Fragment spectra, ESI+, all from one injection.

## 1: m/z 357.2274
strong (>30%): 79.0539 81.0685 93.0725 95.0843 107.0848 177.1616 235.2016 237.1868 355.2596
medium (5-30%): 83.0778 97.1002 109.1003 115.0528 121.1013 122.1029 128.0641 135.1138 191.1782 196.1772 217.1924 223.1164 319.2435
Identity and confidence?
Composition C19H33O6+; not identified further. This scan alone may not settle the call. Much of the strong signal is not assigned to this ion. Observed at 3.8 min.

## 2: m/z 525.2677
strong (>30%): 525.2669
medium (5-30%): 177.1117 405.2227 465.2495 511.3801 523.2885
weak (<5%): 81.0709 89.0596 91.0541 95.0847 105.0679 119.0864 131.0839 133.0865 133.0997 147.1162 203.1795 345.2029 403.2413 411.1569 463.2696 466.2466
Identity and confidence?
Mass differences fit C6H12O6 to 345.2029. Low-mass fragments fit 147.1162 C11H15+, 95.0847 C7H11+, 91.0541 C7H7+, 89.0596 C4H9O2+. Formula: undetermined. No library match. Observed at 3.9 min.

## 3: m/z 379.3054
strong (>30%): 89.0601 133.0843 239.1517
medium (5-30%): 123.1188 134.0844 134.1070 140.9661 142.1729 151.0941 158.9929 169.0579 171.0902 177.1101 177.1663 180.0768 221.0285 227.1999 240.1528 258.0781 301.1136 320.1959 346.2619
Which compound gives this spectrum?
Ion formula probably C20H43O6+. This scan alone may not settle the call. Much of the strong signal is not assigned to this ion. Observed at 3.9 min.

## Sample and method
Sample origin: Homo sapiens
Mass spectrometer: maXis
This injection: method: maXis QTOF LC-MS
Title: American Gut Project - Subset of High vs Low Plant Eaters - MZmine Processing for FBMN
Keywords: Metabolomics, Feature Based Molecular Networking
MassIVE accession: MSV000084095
